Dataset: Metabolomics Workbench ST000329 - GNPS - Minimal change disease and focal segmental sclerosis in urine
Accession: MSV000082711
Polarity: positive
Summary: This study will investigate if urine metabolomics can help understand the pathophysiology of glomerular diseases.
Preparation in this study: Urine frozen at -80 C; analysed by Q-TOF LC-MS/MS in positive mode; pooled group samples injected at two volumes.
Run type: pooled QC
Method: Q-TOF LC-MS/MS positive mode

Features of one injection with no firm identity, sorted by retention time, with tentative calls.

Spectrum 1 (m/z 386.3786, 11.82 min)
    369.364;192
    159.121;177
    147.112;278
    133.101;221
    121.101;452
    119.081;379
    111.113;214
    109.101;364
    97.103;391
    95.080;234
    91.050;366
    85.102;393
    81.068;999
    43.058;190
Composition C27H48N+; not identified further. Much of the strong signal is not assigned to this ion.

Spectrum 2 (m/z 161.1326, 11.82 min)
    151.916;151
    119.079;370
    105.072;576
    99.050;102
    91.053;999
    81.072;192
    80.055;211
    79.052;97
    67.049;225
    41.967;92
Ion formula probably C12H17+. Much of the strong signal is not assigned to this ion.

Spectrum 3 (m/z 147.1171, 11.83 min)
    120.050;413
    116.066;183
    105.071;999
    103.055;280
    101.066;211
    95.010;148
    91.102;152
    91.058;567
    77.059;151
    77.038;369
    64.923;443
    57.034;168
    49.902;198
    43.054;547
Ion formula probably C11H15+. This scan alone may not settle the call. Much of the strong signal is not assigned to this ion.

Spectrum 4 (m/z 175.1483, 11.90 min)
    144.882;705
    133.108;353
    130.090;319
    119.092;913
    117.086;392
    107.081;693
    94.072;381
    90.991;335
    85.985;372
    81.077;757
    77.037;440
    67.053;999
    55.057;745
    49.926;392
Composition C13H19+; not identified further. This scan alone may not settle the call. Much of the strong signal is not assigned to this ion.

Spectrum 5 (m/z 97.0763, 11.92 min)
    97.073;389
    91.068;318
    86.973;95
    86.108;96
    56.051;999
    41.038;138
Ion formula probably C5H9N2+.

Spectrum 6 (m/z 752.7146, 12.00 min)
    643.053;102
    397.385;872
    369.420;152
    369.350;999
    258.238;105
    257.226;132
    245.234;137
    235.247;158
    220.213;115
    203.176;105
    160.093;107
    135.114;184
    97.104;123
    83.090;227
Ion formula probably C47H94NO5+. This scan alone may not settle the call.

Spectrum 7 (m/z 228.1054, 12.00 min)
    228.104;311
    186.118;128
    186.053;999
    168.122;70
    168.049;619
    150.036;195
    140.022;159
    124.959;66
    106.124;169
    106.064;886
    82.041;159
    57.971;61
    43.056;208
Composition C11H18NO2S+; not identified further. This scan alone may not settle the call.

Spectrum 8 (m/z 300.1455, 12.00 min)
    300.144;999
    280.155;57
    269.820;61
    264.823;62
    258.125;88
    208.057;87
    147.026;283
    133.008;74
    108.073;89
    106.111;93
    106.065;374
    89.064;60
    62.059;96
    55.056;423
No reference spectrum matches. No formula scored well. Low-mass fragments fit 106.065 C7H8N+, 62.059 C2H8NO+.

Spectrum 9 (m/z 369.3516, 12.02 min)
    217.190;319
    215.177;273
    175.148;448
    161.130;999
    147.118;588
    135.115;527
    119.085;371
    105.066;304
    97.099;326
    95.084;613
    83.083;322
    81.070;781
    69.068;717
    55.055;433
Composition C27H45+; not identified further. This scan alone may not settle the call. Much of the strong signal is not assigned to this ion.

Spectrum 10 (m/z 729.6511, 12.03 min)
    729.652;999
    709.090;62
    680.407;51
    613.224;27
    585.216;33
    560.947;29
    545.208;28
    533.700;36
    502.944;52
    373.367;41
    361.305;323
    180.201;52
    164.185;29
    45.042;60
Ion formula probably C49H86NaO2+. This ion alone may not settle the call.

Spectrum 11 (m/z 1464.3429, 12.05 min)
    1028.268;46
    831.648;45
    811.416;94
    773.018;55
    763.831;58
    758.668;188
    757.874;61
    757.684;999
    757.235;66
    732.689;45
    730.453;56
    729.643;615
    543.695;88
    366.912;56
Ion formula probably C100H176NaO4+. This ion alone may not settle the call. Much of the strong signal is not assigned to this ion.

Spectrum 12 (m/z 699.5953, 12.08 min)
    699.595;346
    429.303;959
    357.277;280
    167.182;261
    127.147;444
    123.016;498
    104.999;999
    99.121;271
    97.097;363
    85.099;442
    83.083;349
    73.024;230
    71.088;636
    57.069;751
Ion formula probably C42H83O5S+. This scan alone may not settle the call. Much of the strong signal is not assigned to this ion.

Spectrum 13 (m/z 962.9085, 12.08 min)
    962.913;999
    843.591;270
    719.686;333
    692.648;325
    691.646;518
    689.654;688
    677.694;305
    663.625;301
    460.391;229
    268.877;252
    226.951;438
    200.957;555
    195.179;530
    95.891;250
Ion formula probably C61H120NO6+.

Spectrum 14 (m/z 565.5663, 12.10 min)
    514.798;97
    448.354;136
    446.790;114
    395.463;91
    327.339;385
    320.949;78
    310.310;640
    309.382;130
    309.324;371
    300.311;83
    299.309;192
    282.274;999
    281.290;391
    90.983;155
Ion formula probably C36H73N2O2+. This scan alone may not settle the call. Much of the strong signal is not assigned to this ion.

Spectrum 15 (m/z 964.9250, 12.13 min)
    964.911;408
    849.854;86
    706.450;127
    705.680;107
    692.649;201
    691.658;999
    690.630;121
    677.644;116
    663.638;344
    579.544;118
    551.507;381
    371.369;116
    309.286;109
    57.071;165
Composition C61H122NO6+; not identified further.

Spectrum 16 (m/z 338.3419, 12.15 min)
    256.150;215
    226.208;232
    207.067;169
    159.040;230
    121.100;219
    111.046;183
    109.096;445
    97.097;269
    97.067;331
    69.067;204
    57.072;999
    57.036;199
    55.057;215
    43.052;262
Ion formula probably C22H44NO+. Much of the strong signal is not assigned to this ion.

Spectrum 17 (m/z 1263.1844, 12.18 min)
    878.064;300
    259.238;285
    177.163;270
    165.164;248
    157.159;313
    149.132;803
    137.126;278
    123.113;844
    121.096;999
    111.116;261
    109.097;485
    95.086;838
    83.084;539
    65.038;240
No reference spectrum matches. No formula scored well. Low-mass fragments fit 165.164 C12H21+, 149.132 C11H17+, 121.096 C4H13N2O2+, 111.116 C8H15+, 95.086 C7H11+, 65.038 C5H5+.

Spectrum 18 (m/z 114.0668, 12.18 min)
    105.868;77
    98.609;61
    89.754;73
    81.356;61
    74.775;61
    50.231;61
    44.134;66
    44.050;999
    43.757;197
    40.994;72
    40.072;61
Ion formula probably C4H8N3O+. (p = 0.60).
Chance of each structure for C4H7N3O [M+H]+: Creatinine, CN1CC(=O)NC1=N, p=37%; none of these, p=63%
Fragment ions: 44.050 C2H6N+ loss of C2H2N2O

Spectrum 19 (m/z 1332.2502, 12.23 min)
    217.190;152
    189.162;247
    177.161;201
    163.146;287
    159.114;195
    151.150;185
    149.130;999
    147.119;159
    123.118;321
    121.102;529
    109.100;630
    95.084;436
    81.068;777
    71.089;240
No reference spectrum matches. No formula scored well. Low-mass fragments fit 109.100 C8H13+.

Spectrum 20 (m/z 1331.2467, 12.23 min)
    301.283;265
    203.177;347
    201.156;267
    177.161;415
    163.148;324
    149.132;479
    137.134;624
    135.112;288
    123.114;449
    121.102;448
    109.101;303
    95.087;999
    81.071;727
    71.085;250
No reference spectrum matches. No formula scored well. Low-mass fragments fit 163.148 C12H19+, 149.132 C11H17+, 135.112 C5H15N2O2+, 121.102 C9H13+, 109.101 C8H13+, 71.085 C5H11+.

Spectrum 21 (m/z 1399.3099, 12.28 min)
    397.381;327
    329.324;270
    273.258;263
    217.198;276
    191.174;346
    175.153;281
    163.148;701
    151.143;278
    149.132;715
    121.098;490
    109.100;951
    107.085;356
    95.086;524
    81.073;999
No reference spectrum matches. No formula scored well. Low-mass fragments fit 163.148 C12H19+, 149.132 C11H17+, 107.085 C8H11+, 95.086 C7H11+.

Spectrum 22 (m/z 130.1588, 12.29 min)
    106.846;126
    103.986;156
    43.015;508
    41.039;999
Composition C8H20N+; not identified further.

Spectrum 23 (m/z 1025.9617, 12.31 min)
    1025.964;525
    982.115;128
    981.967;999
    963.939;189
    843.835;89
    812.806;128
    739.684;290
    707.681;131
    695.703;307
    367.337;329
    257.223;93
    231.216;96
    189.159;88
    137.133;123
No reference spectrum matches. No formula scored well. Losses from the precursor: CO2 to 981.967.

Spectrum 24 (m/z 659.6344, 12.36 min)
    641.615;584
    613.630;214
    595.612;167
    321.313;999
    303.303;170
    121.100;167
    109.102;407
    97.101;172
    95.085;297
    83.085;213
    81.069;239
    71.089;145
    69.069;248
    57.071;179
C44H83O3+; most likely C44H82O3 as [M+H]+. No structure assigned. This scan alone may not settle the call. (p = 0.73).
Chance of each structure for C44H82O3 [M+H]+: [(Z)-docos-13-enoyl] (Z)-docos-13-enoate, CCCCCCCCC=CCCCCCCCCCCCC(=O)OC(=O)CCCCCCCCCCCC=CCCCCCCCC, p=23%; none of these, p=77%
Fragment ions: 321.313 C22H41O+; 303.303 C22H39+; 121.100 C9H13+; 97.101 C7H13+; 95.085 C7H11+; 83.085 C6H11+; 81.069 C6H9+; 69.069 C5H9+

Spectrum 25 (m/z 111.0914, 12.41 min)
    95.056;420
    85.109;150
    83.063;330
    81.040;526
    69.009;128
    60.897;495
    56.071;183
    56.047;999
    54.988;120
Composition C6H11N2+; not identified further. Much of the strong signal is not assigned to this ion.

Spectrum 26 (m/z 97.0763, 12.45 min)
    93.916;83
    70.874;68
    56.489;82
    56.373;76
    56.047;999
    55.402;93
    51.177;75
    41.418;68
Composition C5H9N2+; not identified further. This scan alone may not settle the call. Much of the strong signal is not assigned to this ion.

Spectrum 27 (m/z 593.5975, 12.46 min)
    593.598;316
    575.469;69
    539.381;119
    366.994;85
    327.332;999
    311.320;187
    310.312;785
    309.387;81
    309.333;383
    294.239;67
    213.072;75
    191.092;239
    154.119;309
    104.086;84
C38H77N2O2+; most likely C38H76N2O2 as [M+H]+. No structure assigned. Much of the strong signal is not assigned to this ion.

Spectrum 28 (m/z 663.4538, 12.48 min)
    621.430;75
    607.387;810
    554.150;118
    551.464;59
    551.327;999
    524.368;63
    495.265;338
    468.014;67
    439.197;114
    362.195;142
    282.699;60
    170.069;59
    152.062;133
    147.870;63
Tentatively Tris(2,4-di-tert-butylphenyl)phosphate, CC(C)(C)c1ccc(OP(=O)(Oc2ccc(C(C)(C)C)cc2C(C)(C)C)Oc2ccc(C(C)(C)C)cc2C(C)(C)C)c(C(C)(C)C)c1 or a related isomer (C42H63O4P, [M+H]+). This scan alone may not settle the call. (p = 0.69).
Chance of each structure for C42H63O4P [M+H]+: Tris(2,4-di-tert-butylphenyl)phosphate, CC(C)(C)c1ccc(OP(=O)(Oc2ccc(C(C)(C)C)cc2C(C)(C)C)Oc2ccc(C(C)(C)C)cc2C(C)(C)C)c(C(C)(C)C)c1, p=40%; none of these, p=60%
Fragment ions: 607.387 C38H56O4P+ loss of C4H8; 551.327 C34H48O4P+; 495.265 C30H40O4P+; 152.062 C12H8+•

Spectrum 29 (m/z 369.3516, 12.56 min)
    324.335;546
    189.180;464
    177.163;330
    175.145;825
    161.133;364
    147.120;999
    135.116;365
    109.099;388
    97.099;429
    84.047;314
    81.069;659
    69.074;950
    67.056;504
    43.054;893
Composition C27H45+; not identified further. This scan alone may not settle the call. Much of the strong signal is not assigned to this ion.
